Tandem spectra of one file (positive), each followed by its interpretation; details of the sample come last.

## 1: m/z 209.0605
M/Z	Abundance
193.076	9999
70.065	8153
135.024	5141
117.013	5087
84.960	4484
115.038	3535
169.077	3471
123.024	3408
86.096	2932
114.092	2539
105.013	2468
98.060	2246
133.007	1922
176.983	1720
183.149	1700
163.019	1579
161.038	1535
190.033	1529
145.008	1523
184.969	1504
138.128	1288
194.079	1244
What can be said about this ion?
Precursor loses C2H6O to 163.019. Small ions: 114.092 C6H12NO+, 86.096 C5H12N+, 70.065 C4H8N+. Often a marker: 86.096 (leucine or isoleucine immonium), 70.065 (proline immonium); isomers are possible. RT = 0.6 min

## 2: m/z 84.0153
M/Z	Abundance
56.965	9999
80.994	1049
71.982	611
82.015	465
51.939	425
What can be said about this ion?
Reads as inorganic or metal-containing ion. (p = 0.65). RT = 1.0 min

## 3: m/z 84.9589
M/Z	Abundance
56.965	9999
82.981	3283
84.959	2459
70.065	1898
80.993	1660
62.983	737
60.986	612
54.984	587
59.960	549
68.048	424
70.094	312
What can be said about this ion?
Reads as inorganic or metal-containing ion. (p = 0.80). RT = 1.1 min

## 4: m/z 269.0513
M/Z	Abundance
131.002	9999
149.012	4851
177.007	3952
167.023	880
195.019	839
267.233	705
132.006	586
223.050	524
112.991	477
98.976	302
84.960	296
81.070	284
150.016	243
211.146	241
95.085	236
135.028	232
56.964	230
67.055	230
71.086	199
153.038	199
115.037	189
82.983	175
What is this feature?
Reads as metal adduct ion. (p = 0.70). RT = 1.2 min

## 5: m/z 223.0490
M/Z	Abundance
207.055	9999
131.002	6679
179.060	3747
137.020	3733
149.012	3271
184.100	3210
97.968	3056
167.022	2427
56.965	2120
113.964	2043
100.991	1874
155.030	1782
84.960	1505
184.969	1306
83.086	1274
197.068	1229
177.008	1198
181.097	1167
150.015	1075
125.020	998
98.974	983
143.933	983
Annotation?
Precursor loses CO2 to 179.060, C2H6O to 177.008. RT = 1.3 min

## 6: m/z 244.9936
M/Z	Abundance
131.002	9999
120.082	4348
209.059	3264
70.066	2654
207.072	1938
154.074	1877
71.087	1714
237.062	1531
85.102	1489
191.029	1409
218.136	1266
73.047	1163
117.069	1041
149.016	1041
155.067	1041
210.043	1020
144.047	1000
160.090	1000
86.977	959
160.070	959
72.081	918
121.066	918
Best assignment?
Unassigned. RT = 1.5 min

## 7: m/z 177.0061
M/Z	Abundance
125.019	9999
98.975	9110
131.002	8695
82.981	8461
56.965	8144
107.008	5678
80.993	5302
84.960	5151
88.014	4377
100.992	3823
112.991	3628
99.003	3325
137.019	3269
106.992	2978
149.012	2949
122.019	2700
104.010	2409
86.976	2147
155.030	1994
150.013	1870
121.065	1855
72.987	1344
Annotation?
Reads as metal adduct ion. (p = 0.52). RT = 1.9 min

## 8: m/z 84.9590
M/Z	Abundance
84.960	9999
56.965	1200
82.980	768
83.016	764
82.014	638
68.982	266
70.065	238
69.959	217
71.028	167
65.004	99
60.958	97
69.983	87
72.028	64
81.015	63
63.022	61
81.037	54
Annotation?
Precursor loses CO to 56.965. RT = 2.2 min

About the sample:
Acquired on: maXis
Preparation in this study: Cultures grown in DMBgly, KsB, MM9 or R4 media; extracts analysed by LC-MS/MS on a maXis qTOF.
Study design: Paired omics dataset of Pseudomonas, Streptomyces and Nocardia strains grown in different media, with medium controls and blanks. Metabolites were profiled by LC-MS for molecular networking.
Medium: R4
Run type: medium control
Dataset: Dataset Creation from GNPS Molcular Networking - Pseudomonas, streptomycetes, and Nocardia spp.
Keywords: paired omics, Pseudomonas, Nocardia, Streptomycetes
